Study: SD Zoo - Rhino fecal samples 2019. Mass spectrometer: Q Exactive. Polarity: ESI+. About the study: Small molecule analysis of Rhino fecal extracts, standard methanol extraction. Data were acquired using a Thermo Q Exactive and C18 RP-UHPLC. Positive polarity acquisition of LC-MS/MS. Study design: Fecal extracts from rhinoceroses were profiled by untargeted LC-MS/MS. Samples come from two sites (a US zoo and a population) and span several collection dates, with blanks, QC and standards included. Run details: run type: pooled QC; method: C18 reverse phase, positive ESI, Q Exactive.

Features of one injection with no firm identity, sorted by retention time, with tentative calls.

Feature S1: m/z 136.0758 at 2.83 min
intense (over 33%)	136.076 [C8H10NO+ precursor]
moderate (8 to 33%)	119.085 / 109.101 / 107.086 / 95.086 / 95.049 [C6H7O+ (C2H3N lost)] / 93.070 [C7H9+ (HNCO lost)] / 91.054 [C7H7+ (CH3NO lost)] / 79.054 [C6H7+ (C2H3NO lost)] / 67.055 [C5H7+ (C3H3NO lost)]
faint (up to 8%)	126.055 / 109.065 [C7H9O+ (HCN lost)] / 108.088 / 108.081 [C7H10N+ (CO lost)] / 105.045 / 101.026 / 81.070 [C6H9+ (C2HNO lost)] / 81.034 [C5H5O+ (C3H5N lost)] / 65.039 [C5H5+ (C3H5NO lost)] / 56.965 / 55.935 / 55.018 [C3H3O+ (C5H7N lost)]
Best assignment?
Composition C8H10NO+; not identified further.

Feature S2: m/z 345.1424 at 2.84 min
intense (over 33%)	345.142 [C16H22N2NaO5+ precursor]
moderate (8 to 33%)	204.064 [C9H11NNaO3+] / 123.042 [C5H8NaO2+]
faint (up to 8%)	327.096 / 309.087 / 271.111 / 207.051 [C8H10NNaO4+•] / 206.044 [C10H8NO4+] / 197.078 [C8H14NaO4+] / 155.095 / 120.081 [C8H10N+] / 102.848 / 86.096 [C5H12N+] / 84.081 [C5H10N+] / 70.065 [C4H8N+]
Annotation?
Composition C16H22N2NaO5+; not identified further. This scan alone may not settle the call.

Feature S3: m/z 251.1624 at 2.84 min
intense (over 33%)	251.162 [C13H24NaO3+ precursor]
moderate (8 to 33%)	193.084 [C9H14NaO3+ (C4H10 lost)] / 150.128
faint (up to 8%)	233.115 / 177.126 [C10H18NaO+ (C3H6O2 lost)] / 159.117 [C12H15+ (CH9NaO3 lost)] / 121.065 [C8H9O+] / 107.086 [C8H11+] / 106.848 / 105.070 [C8H9+] / 101.060 [C5H9O2+] / 93.070 [C7H9+] / 81.070 [C6H9+] / 75.106 / 55.055 [C4H7+] / 55.023
Identity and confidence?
Ion formula probably C13H24NaO3+. This scan alone may not settle the call.
Chance of each structure for C13H24O3 [M+Na]+: menthyl lactate, CC1CCC(C(C)C)C(OC(=O)C(C)O)C1: 18% | other: 82%

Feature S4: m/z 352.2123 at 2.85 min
intense (over 33%)	352.213 [C19H30NO5+ precursor]
moderate (8 to 33%)	307.202 / 289.191 / 234.150 [C14H20NO2+] / 216.138 [C14H18NO+] / 101.060 [C5H9O2+] / 84.081 [C5H10N+]
faint (up to 8%)	280.186 / 277.956 / 264.905 / 187.982 / 144.102 [C7H14NO2+] / 82.065 [C5H8N+] / 55.055 [C4H7+]
Annotation?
Ion formula probably C19H30NO5+. This scan alone may not settle the call.

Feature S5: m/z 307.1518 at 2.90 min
intense (over 33%)	307.150 [C15H24NaO5+ precursor]
moderate (8 to 33%)	289.176 / 289.142 [C15H22NaO4+ (H2O lost)] / 182.117
faint (up to 8%)	159.080 [C11H11O+] / 148.100 / 135.117 [C10H15+] / 135.081 [C9H11O+] / 119.085 [C9H11+] / 108.859 / 107.085 [C8H11+] / 86.875 / 69.070 [C5H9+]
Annotation?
Ion formula probably C15H24NaO5+.

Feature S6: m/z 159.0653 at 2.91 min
intense (over 33%)	159.065 [C7H11O4+ precursor] / 57.034 [C3H5O+]
moderate (8 to 33%)	146.961 / 144.093 / 135.945 / 131.086 / 128.951 / 117.960 / 117.070 / 117.054 [C5H9O3+ (C2H2O lost)] / 113.963 / 99.044 [C5H7O2+ (C2H4O2 lost)] / 90.948 / 61.029 [C2H5O2+ (C5H6O2 lost)] / 55.935
faint (up to 8%)	153.955 / 107.950 / 105.070 / 104.030
Best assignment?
Ion formula probably C7H11O4+. May be an in-source fragment.

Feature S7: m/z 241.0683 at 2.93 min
intense (over 33%)	241.068 [C9H14NaO6+ precursor] / 181.047 [C7H10NaO4+ (C2H4O2 lost)]
moderate (8 to 33%)	159.065 [C7H11O4+ (C2H3NaO2 lost)]
faint (up to 8%)	205.123 / 195.098 / 195.079 / 187.113 / 182.050 / 164.014 / 95.945 / 95.030 / 93.070 [C7H9+] / 91.054 [C7H7+] / 84.081 / 83.011 / 82.074 / 57.034 / 55.018
Annotation?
Likely triacetin, CC(=O)OCC(COC(C)=O)OC(C)=O (C9H14O6, [M+Na]+).
Chance of each structure for C9H14O6 [M+Na]+: triacetin, CC(=O)OCC(COC(C)=O)OC(C)=O: 88% | other: 12%

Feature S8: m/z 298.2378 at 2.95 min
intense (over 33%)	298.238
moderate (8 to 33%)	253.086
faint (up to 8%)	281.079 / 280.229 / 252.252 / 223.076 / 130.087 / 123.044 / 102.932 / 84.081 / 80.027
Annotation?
Ion formula probably C17H32NO3+. This scan alone may not settle the call.

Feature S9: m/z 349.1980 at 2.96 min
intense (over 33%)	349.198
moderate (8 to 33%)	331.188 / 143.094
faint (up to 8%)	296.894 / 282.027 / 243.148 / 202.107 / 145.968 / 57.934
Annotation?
Ion formula probably C18H30NaO5+. This scan alone may not settle the call.

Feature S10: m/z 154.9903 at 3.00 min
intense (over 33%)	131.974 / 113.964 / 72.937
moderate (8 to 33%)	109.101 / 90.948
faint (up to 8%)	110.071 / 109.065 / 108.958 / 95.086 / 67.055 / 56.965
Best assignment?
Likely inorganic or metal-containing ion.

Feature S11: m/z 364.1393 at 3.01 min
intense (over 33%)	267.102 [C17H15O3+ (CH7NO4 lost)]
moderate (8 to 33%)	285.112 [C17H17O4+ (CH5NO3 lost)] / 283.097 [C17H15O4+ (CH7NO3 lost)] / 268.105 / 267.075 / 249.091 [C17H13O2+] / 225.090 [C15H13O2+]
faint (up to 8%)	221.097 [C16H13O+] / 137.046 / 107.049 [C7H7O+] / 63.950
Annotation?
Ion C18H22NO7+, likely [M+NH4]+ of C18H18O7; structure open. This scan alone may not settle the call.
Chance of each structure for C18H18O7 [M+NH4]+: Inumakilactone B, C=CC1OC(=O)C=C2C3(C)C4OC4C(O)C4(C)C(=O)OC(C43)C3OC213: 10% | Icacenone, O=C1CC2C(CC3OC(=O)C4C3C23COC4(O)C(O)C3)c2occc21: 3% | O=C(O)CCCC1=C(CCCC(=O)O)C(=O)c2c(O)cccc2C1=O: 3% | other: 84%

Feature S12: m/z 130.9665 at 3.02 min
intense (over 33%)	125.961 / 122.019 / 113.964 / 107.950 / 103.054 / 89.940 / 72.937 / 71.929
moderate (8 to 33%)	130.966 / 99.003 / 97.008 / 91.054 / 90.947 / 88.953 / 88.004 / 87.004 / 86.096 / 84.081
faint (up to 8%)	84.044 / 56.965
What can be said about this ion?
Reads as iron adduct ion (FeC2H5NO2+).

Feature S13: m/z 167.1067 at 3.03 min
intense (over 33%)	167.107 [C10H15O2+ precursor] / 139.112 [C9H15O+ (CO lost)] / 121.101 [C9H13+ (CH2O2 lost)] / 93.070 [C7H9+ (C3H6O2 lost)] / 84.960 / 55.018 [C3H3O+]
moderate (8 to 33%)	149.096 [C10H13O+ (H2O lost)] / 131.086 [C10H11+ (2 H2O lost)] / 121.065 [C8H9O+ (C2H6O lost)] / 107.086 [C8H11+ (C2H4O2 lost)] / 107.049 [C7H7O+ (C3H8O lost)] / 102.970 / 97.065 [C6H9O+ (C4H6O lost)] / 95.086 [C7H11+ (C3H4O2 lost)] / 83.049 [C5H7O+ (C5H8O lost)] / 81.070 [C6H9+ (C4H6O2 lost)] / 79.055 [C6H7+ (C4H8O2 lost)] / 69.070 [C5H9+ (C5H6O2 lost)] / 67.055 [C5H7+] / 56.965
faint (up to 8%)	120.981 / 120.081
Best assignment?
Composition C10H15O2+; not identified further.

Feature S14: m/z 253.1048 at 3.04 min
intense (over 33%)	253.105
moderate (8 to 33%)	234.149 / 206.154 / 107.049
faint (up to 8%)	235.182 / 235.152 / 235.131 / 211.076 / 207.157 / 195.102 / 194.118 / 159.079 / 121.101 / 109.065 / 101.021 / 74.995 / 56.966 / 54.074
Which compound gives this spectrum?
By mass alone: 121.101 C9H13+, 109.065 C7H9O+.

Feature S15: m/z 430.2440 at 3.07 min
intense (over 33%)	216.123 [C10H18NO4+]
moderate (8 to 33%)	430.243 [C21H36NO8+ precursor] / 159.065 [C7H11O4+] / 123.117 [C9H15+] / 115.039 [C5H7O3+] / 102.091 [C5H12NO+] / 84.081 [C5H10N+ tetrahydropyridinium (piperidine type)] / 81.070 [C6H9+]
faint (up to 8%)	242.138 [C12H20NO4+] / 217.127 / 176.092 [C7H14NO4+] / 99.044 [C5H7O2+]
Annotation?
Likely COC(=O)CCC(=O)OCCN1C(C)(C)CC(OC(=O)CCC(=O)OC)CC1(C)C (C21H35NO8, [M+H]+).
Chance of each structure for C21H35NO8 [M+H]+: COC(=O)CCC(=O)OCCN1C(C)(C)CC(OC(=O)CCC(=O)OC)CC1(C)C: 78% | other: 22%
